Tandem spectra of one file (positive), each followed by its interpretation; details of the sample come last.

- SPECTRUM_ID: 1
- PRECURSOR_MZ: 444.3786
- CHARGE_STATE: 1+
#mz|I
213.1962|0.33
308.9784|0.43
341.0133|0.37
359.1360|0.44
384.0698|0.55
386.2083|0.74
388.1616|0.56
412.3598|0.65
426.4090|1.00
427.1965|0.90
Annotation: Reads as siloxane background ion. A better scan would help confirm this. It comes off at 9.7 min.

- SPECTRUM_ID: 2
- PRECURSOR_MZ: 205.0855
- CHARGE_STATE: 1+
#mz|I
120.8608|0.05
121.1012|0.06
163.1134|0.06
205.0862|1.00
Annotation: Best ion formula, uncertain: C12H13O3+. It comes off at 9.4 min.

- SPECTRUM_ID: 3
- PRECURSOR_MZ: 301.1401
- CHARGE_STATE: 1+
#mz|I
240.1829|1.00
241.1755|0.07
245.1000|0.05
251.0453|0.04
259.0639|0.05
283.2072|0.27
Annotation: Composition C16H22NaO4+; not identified further. This ion alone may not settle the call. It comes off at 9.4 min.

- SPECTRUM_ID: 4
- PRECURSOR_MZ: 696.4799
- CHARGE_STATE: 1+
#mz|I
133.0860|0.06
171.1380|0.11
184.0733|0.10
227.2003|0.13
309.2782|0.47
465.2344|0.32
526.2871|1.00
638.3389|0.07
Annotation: Low-mass fragments fit 171.1380 C10H19O2+, 133.0860 C6H13O3+. It comes off at 9.3 min.

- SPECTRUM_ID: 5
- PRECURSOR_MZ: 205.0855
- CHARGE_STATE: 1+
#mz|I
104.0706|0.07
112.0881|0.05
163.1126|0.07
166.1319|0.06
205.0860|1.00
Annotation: Best ion formula, uncertain: C12H13O3+. It comes off at 9.7 min.

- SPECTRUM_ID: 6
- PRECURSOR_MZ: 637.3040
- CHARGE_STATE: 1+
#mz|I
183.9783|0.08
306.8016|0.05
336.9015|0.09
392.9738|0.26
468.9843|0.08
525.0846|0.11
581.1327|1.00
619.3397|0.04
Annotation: Best ion formula, uncertain: C33H51O8P2+. A better scan would help confirm this. It comes off at 9.7 min.

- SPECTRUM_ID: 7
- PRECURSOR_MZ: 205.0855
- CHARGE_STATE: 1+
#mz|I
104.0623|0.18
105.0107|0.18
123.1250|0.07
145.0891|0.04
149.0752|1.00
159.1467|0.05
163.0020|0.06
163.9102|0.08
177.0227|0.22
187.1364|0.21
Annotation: Best ion formula, uncertain: C12H13O3+. A better scan would help confirm this. Much of the strong signal is not assigned to this ion. It comes off at 9.2 min.

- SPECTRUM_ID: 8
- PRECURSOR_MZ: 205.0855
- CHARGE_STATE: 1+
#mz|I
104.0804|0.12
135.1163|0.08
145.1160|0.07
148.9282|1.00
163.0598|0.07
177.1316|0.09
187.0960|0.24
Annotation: Best ion formula, uncertain: C12H13O3+. A better scan would help confirm this. Much of the strong signal is not assigned to this ion. It comes off at 9.5 min.

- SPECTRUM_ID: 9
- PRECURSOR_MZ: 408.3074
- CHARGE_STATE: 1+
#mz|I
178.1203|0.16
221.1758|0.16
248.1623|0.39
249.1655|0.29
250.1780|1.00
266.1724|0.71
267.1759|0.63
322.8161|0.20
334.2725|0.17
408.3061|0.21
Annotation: Best ion formula, uncertain: C22H43NNaO4+. This ion alone may not settle the call. It comes off at 9.7 min.
Annotated peaks: 178.1203 C9H17NNaO+ | 248.1623 C13H23NNaO2+ (C9H20O2 lost) | 250.1780 C13H25NNaO2+ (C9H18O2 lost) | 266.1724 C13H25NNaO3+ (C9H18O lost) | 408.3061 C22H43NNaO4+ (precursor)

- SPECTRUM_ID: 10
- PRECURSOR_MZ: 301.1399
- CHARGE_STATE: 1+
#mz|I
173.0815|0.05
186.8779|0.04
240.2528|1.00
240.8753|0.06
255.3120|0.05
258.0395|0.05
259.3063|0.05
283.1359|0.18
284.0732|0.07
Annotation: Composition C16H22NaO4+; not identified further. This ion alone may not settle the call. It comes off at 9.6 min.

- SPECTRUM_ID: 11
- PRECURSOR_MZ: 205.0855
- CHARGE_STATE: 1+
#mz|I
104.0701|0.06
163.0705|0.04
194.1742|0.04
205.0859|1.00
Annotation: Best ion formula, uncertain: C12H13O3+. A better scan would help confirm this. It comes off at 9.2 min.

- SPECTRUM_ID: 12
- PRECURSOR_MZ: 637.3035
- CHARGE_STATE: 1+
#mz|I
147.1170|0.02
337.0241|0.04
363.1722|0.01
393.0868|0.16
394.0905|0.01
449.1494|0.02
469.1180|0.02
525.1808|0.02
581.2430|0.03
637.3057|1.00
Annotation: Mass differences fit C4H8 to 581.2430. Low-mass fragments fit 147.1170 C11H15+. It comes off at 9.6 min.

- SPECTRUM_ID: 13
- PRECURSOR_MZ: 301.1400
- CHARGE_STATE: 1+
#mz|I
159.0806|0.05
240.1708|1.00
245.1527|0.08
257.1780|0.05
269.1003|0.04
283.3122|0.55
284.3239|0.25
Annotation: Composition C16H22NaO4+; not identified further. A better scan would help confirm this. It comes off at 8.9 min.

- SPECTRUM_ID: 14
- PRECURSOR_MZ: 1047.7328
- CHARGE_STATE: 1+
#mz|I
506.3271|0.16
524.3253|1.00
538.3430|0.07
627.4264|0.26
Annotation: Composition C52H109N2O14P2+; not identified further. A better scan would help confirm this. Much of the strong signal is not assigned to this ion. It comes off at 9.1 min.

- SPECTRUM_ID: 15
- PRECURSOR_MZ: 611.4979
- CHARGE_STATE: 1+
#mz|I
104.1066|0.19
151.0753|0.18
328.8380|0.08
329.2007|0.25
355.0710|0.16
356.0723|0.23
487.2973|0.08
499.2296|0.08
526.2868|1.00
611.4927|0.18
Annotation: Low-mass fragments fit 151.0753 C9H11O2+, 104.1066 C5H14NO+. Possible markers: 104.1066 (choline). It comes off at 9.0 min.

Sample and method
Organism: Homo sapiens
Instrument: LTQ Velos ETD
Run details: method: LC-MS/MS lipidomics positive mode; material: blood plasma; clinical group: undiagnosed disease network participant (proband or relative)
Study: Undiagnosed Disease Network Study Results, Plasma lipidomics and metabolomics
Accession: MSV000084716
